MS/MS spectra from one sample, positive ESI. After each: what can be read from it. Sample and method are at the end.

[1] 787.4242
other peaks [<20%]: 67.0548; 69.0703; 81.0705 [C6H9+]; 91.0547; 93.0702; 95.0861 [C7H11+]; 107.0856; 109.1013; 119.0855; 121.1013; 123.1168; 133.1005; 137.1323; 149.1325; 155.0316; 163.0001 [C6H4NaO4+]; 181.0104; 199.0217 [C6H8NaO6+]; 201.1640; 203.1800; 215.1789; 217.0319 [C6H10NaO7+]; 332.0674; 349.0735 [C11H18NaO11+]; 445.2960 | main peaks [>20%]: 173.0421 [C5H10NaO5+]; 331.0634 [C11H16NaO10+]; 787.4232 [precursor]
-> [M+Na]+ of C41H64O13; probably Momordin Ic, CC1(C)CCC2(C(=O)O)CCC3(C)C(=CCC4C5(C)CCC(OC6OC(C(=O)O)C(O)C(OC7OCC(O)C(O)C7O)C6O)C(C)(C)C5CCC43C)C2C1 or a near isomer. Likely class: Prenol lipids. Estimated probability 0.88. CE 27.5.
Structure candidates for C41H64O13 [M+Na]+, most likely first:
0.49 Momordin Ic, CC1(C)CCC2(C(=O)O)CCC3(C)C(=CCC4C5(C)CCC(OC6OC(C(=O)O)C(O)C(OC7OCC(O)C(O)C7O)C6O)C(C)(C)C5CCC43C)C2C1
0.26 Narcissiflorine, CC1(C)CCC2(C(=O)O)CCC3(C)C(=CCC4C5(C)CCC(OC6OC(C(=O)O)C(OC7OC(CO)C(O)C7O)C(O)C6O)C(C)(C)C5CCC43C)C2C1
0.25 other

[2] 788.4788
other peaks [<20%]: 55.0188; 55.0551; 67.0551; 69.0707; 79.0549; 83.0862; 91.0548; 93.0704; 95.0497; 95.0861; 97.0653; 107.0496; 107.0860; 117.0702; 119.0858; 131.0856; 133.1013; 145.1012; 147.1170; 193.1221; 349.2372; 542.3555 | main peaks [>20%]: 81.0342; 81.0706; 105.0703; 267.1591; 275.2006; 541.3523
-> By mass alone: 147.1170 C11H15+, 145.1012 C11H13+, 133.1013 C10H13+, 131.0856 C10H11+, 119.0858 C9H11+, 107.0860 C8H11+, 107.0496 C7H7O+, 105.0703 C8H9+, 97.0653 C6H9O+, 95.0861 C7H11+, 95.0497 C6H7O+, 93.0704 C7H9+, 91.0548 C7H7+. Possible markers: 91.0548 (benzyl or tropylium). No formula scored well. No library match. CE 27.5.

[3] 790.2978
other peaks [<20%]: 85.0291 [C4H5O2+]; 97.0289; 127.0393 [C6H7O3+]; 131.0492 [C9H7O+]; 139.0388 [C7H7O3+]; 145.0495 [C6H9O4+]; 147.0437 [C9H7O2+]; 153.0544 [C8H9O3+]; 159.0441 [C10H7O2+]; 163.0390 [C9H7O3+]; 163.0602; 169.0494 [C8H9O4+]; 185.0442 [C8H9O5+]; 191.0709; 195.0652 [C10H11O4+]; 199.0601 [C9H11O5+]; 207.0652 [C11H11O4+]; 209.0806 [C11H13O4+]; 223.0962 [C12H15O4+]; 237.0761 [C12H13O5+]; 237.1119 [C13H17O4+]; 251.0912 [C13H15O5+]; 255.0867 [C12H15O6+] | main peaks [>20%]: 177.0546 [C10H9O3+]; 193.0496 [C10H9O4+]; 225.0756 [C11H13O5+]; 269.1018 [C13H17O6+]; 287.1125 [C13H19O7+]
-> Ion formula probably C31H52NO22+. Estimated probability 0.60. CE 27.5.

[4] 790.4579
other peaks [<20%]: 57.0344 [C3H5O+]; 81.0342 [C5H5O+]; 97.0652 [C6H9O+]; 97.1017 [C7H13+]; 121.1015 [C9H13+]; 125.0963 [C8H13O+]; 135.1168 [C10H15+]; 159.1168 [C12H15+]; 173.1173 [C9H17O3+]; 195.1383 [C12H19O2+]; 399.2378 [C21H35O7+]; 495.2939 [C27H43O8+] | main peaks [>20%]: 55.0551 [C4H7+]; 67.0550 [C5H7+]; 69.0707 [C5H9+]; 79.0549 [C6H7+]; 81.0705 [C6H9+]; 83.0862 [C6H11+]; 91.0548 [C7H7+]; 93.0704 [C7H9+]; 95.0861 [C7H11+]; 107.0859 [C8H11+]; 109.1015 [C8H13+]; 149.1326 [C11H17+]; 229.1435 [C12H21O4+]; 269.1747 [C15H25O4+]; 423.2739 [C24H39O6+]; 593.3687 [C33H53O9+ loss of C6H15NO6]
-> Ion C39H68NO15+, likely [M+NH4]+ of C39H64O15; structure open. Estimated probability 0.77. CE 27.5.

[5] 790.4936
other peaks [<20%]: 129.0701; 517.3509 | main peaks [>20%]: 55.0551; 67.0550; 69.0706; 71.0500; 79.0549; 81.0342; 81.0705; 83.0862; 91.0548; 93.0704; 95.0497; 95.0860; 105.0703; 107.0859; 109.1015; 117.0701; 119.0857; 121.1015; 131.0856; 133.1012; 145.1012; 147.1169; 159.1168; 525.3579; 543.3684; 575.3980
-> By mass alone: 159.1168 C12H15+, 147.1169 C11H15+, 145.1012 C11H13+, 133.1012 C10H13+, 131.0856 C10H11+, 129.0701 C10H9+, 121.1015 C9H13+, 119.0857 C9H11+, 117.0701 C9H9+, 109.1015 C8H13+, 107.0859 C8H11+, 105.0703 C8H9+, 95.0860 C7H11+, 95.0497 C6H7O+, 93.0704 C7H9+, 91.0548 C7H7+. Possible markers: 91.0548 (benzyl or tropylium). No formula scored well. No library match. CE 27.5.

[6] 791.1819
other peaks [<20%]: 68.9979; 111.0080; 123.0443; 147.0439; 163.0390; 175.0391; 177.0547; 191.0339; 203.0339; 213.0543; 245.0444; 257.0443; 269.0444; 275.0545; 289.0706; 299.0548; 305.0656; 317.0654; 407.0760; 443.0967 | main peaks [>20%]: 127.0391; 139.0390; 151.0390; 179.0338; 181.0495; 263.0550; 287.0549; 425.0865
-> By mass alone: 139.0390 C7H7O3+, 127.0391 C6H7O3+, 123.0443 C7H7O2+, 111.0080 C5H3O3+. No formula scored well. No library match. CE 27.5.

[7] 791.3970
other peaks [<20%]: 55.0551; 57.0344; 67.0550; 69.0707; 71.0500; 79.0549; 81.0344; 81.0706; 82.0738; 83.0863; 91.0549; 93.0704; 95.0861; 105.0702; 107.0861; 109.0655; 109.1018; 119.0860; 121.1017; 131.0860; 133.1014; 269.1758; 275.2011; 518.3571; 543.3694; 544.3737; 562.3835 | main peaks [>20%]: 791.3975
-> By mass alone: 133.1014 C10H13+, 131.0860 C10H11+, 121.1017 C9H13+, 119.0860 C9H11+, 107.0861 C8H11+, 105.0702 C8H9+, 95.0861 C7H11+, 93.0704 C7H9+. No formula scored well. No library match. CE 27.5.

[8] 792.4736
other peaks [<20%]: 117.0703 [C9H9+]; 121.1014 [C9H13+]; 147.1168 [C11H15+]; 193.1223 [C12H17O2+]; 275.2008 [C18H27O2+]; 479.2981 | main peaks [>20%]: 55.0551 [C4H7+]; 67.0550 [C5H7+]; 69.0707 [C5H9+]; 79.0549 [C6H7+]; 81.0341 [C5H5O+]; 81.0706 [C6H9+]; 83.0862 [C6H11+]; 91.0548 [C7H7+]; 93.0704 [C7H9+]; 95.0497 [C6H7O+]; 95.0860 [C7H11+]; 105.0703 [C8H9+]; 107.0860 [C8H11+]; 119.0858 [C9H11+]; 131.0856 [C10H11+]; 133.1013 [C10H13+]; 267.1591 [C15H23O4+]; 269.1747 [C15H25O4+]; 447.2740; 461.2896; 541.3525; 559.3632
-> Ion C39H70NO15+, likely [M+NH4]+ of C39H66O15; structure open. Estimated probability 0.93. CE 27.5.

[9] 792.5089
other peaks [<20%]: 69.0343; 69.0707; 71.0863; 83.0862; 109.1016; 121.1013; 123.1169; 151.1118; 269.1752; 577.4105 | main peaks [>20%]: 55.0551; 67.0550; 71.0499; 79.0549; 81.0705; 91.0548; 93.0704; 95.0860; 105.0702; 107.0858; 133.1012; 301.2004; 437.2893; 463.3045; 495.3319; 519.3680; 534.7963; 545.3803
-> By mass alone: 151.1118 C10H15O+, 133.1012 C10H13+, 123.1169 C9H15+, 121.1013 C9H13+, 109.1016 C8H13+, 107.0858 C8H11+, 105.0702 C8H9+, 95.0860 C7H11+, 93.0704 C7H9+, 91.0548 C7H7+. Possible markers: 91.0548 (benzyl or tropylium). No formula scored well. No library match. CE 27.5.

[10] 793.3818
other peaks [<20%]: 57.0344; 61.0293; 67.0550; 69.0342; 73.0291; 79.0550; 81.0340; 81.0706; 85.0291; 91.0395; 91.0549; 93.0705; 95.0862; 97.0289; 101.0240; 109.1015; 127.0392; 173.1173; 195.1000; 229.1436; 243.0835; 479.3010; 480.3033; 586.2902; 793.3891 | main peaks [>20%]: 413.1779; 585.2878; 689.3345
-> By mass alone: 173.1173 C9H17O3+, 109.1015 C8H13+, 97.0289 C5H5O2+. No formula scored well. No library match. CE 27.5.

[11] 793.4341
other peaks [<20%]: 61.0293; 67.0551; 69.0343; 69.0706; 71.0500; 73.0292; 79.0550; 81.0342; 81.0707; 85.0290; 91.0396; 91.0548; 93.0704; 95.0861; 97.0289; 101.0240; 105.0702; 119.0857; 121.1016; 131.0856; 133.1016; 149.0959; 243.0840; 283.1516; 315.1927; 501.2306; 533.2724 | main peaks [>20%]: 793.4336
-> By mass alone: 149.0959 C10H13O+, 133.1016 C10H13+, 131.0856 C10H11+, 121.1016 C9H13+, 119.0857 C9H11+, 105.0702 C8H9+, 97.0289 C5H5O2+, 95.0861 C7H11+, 93.0704 C7H9+, 91.0548 C7H7+, 91.0396 C3H7O3+, 85.0290 C4H5O2+. Possible markers: 91.0548 (benzyl or tropylium). No formula scored well. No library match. CE 27.5.

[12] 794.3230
other peaks [<20%]: 91.0549 [C7H7+]; 103.0547 [C8H7+]; 105.0702 [C8H9+]; 107.0493 [C7H7O+]; 119.0496 [C8H7O+]; 131.0494 [C9H7O+]; 133.0286 [C8H5O2+]; 133.0649 [C9H9O+]; 137.0599 [C8H9O2+]; 145.0650 [C10H9O+]; 147.0442 [C9H7O2+]; 148.0514; 161.0606 [C10H9O2+]; 173.0600 [C11H9O2+]; 179.0704 [C10H11O3+]; 205.0866 [C12H13O3+]; 219.1015 [C13H15O3+]; 233.0809 [C13H13O4+]; 235.0970 [C13H15O4+]; 357.1338 [C20H21O6+]; 385.1271 [C21H21O7+]; 399.1446 [C22H23O7+] | main peaks [>20%]: 163.0754 [C10H11O2+]; 167.0704 [C9H11O3+]; 181.0495 [C9H9O4+]; 191.0703 [C11H11O3+]; 263.0915 [C14H15O5+]; 417.1534 [C22H25O8+]
-> Tentatively COc1cc(C(O)C(CO)Oc2c(OC)cc(C3OC(c4cc(OC)c(O)c(OC)c4)C4COCC34)cc2OC)ccc1OC1OC(CO)C(O)C(O)C1O or a related isomer (C38H48O17, [M+NH4]+). Estimated probability 0.51. CE 27.5.

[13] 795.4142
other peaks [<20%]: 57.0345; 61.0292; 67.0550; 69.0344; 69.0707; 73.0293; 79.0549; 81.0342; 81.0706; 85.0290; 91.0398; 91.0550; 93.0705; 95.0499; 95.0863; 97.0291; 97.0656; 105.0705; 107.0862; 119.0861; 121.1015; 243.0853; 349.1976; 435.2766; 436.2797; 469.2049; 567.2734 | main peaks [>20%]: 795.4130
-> By mass alone: 121.1015 C9H13+, 119.0861 C9H11+, 85.0290 C4H5O2+. No formula scored well. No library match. CE 27.5.

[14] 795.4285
other peaks [<20%]: 81.0706 [C6H9+]; 517.2047 [C25H34NaO10+]; 691.4017 [C36H60NaO11+ loss of C7H4O] | main peaks [>20%]: 795.4286 [precursor]
-> Ion formula probably C43H64NaO12+. Estimated probability 0.51. CE 27.5.

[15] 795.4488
other peaks [<20%]: 57.0343 [C3H5O+]; 61.0293 [C2H5O2+]; 67.0551 [C5H7+]; 69.0343 [C4H5O+]; 71.0501 [C4H7O+]; 73.0292 [C3H5O2+]; 79.0549 [C6H7+]; 81.0342 [C5H5O+]; 81.0706 [C6H9+]; 85.0291 [C4H5O2+]; 91.0396 [C3H7O3+]; 91.0548 [C7H7+]; 93.0704 [C7H9+]; 95.0864 [C7H11+]; 97.0291 [C5H5O2+]; 101.0239 [C4H5O3+]; 105.0702 [C8H9+]; 107.0857 [C8H11+]; 119.0858 [C9H11+]; 121.1012 [C9H13+]; 133.1012 [C10H13+]; 243.0839 [C9H16NaO6+]; 283.1516 [C13H24NaO5+]; 485.2364 [C22H38NaO10+]; 501.2307 [C22H38NaO11+]; 535.2872 [C27H44NaO9+]; 705.3823 [C36H58NaO12+ loss of C4H10O2] | main peaks [>20%]: 795.4494 [precursor]
-> Ion formula probably C40H68NaO14+. Estimated probability 0.59. CE 27.5.

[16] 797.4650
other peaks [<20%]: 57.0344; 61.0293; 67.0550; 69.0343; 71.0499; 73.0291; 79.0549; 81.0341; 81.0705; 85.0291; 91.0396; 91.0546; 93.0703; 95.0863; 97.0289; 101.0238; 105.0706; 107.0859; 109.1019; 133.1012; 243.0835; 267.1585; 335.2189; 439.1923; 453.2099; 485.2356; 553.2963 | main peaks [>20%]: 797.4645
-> By mass alone: 133.1012 C10H13+, 107.0859 C8H11+, 101.0238 C4H5O3+, 97.0289 C5H5O2+, 93.0703 C7H9+, 91.0546 C7H7+. Possible markers: 91.0546 (benzyl or tropylium). No formula scored well. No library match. CE 27.5.

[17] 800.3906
other peaks [<20%]: 57.0343; 61.0293 [C2H5O2+]; 69.0343 [C4H5O+]; 73.0292; 81.0341; 91.0395; 97.0289 [C5H5O2+]; 99.0444; 103.0395; 109.0288 [C6H5O2+]; 111.0444; 121.0287; 127.0391 [C6H7O3+]; 163.0396; 163.0602 [C6H11O5+]; 205.0495; 261.1850; 279.1952 [C17H27O3+]; 321.2067; 325.1119; 363.2161 [C21H31O5+]; 387.2160; 405.2272; 423.2374 | main peaks [>20%]: 85.0290 [C4H5O2+]; 139.0389 [C7H7O3+]; 145.0495 [C6H9O4+]; 297.2059 [C17H29O4+]
-> Ion formula probably C35H62NO19+. Estimated probability 0.59. CE 27.5.

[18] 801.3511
other peaks [<20%]: 127.0003; 205.1199; 225.0981; 243.1080; 249.1099 [C12H18NaO4+]; 267.1211; 285.1183; 309.1314; 354.1234; 471.2206 [C21H36NaO10+] | main peaks [>20%]: 353.1205 [C15H22NaO8+]
-> Ion formula probably C36H58NaO18+. Estimated probability 0.51. CE 27.5.
Structure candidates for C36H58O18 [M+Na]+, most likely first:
0.20 O=C(C=CC1CCC(O)C(O)C1)OCC1OC(OC2CC3C(OC4OC(CO)C(O)C(O)C4O)CC(O)CC3OC2C2CCC(O)CC2)C(O)C(O)C1O
0.04 O=C(C=CC1CCC(O)C(OC2OC(CO)C(O)C(O)C2O)C1)OCC1OC(OC2CC3C(O)CC(O)CC3OC2C2CCC(O)CC2)C(O)C(O)C1O
0.76 other

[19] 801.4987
other peaks [<20%]: 57.0707 [C4H9+]; 83.0111 [C2H4NaO2+]; 111.0421 [C4H8NaO2+]; 112.0501; 127.0369 [C4H8NaO3+]; 133.0863 [C6H13O3+]; 141.0527 [C5H10NaO3+]; 155.0677 [C6H12NaO3+]; 171.0625 [C6H12NaO4+]; 183.0997 [C8H16NaO3+]; 199.0940 [C8H16NaO4+]; 214.1181; 215.0898 [C8H16NaO5+]; 243.1202 [C10H20NaO5+]; 259.1168 [C12H19O6+]; 271.1513 [C12H24NaO5+]; 287.1465 [C12H24NaO6+]; 331.1718 [C14H28NaO7+]; 375.1982 [C16H32NaO8+]; 391.1955 [C18H31O9+]; 435.2218; 463.2512 [C20H40NaO10+]; 479.2441; 523.2737; 551.3027 [C24H48NaO12+]; 567.2958; 729.3983 | main peaks [>20%]: 801.4966 [precursor]
-> Tentatively Triton X-100.13, CC(C)(C)CC(C)(C)c1ccc(OCCOCCOCCOCCOCCOCCOCCOCCOCCOCCOCCOCCOCCO)cc1 (C40H74O14, [M+Na]+). Estimated probability 0.56. CE 27.5.
Structure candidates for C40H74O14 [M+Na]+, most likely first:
0.56 Triton X-100.13, CC(C)(C)CC(C)(C)c1ccc(OCCOCCOCCOCCOCCOCCOCCOCCOCCOCCOCCOCCOCCO)cc1
0.05 CCCCCCCCc1ccc(OCCOCCOCCOCCOCCOCCOCCOCCOCCOCCOCCOCCOCCO)cc1
0.39 other

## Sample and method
Organism listed for the study: Ardisia japonica
Instrument: Q Exactive
Dataset: Reference metabolome of Ardisia japonica, several tissues, redundant spectra removed
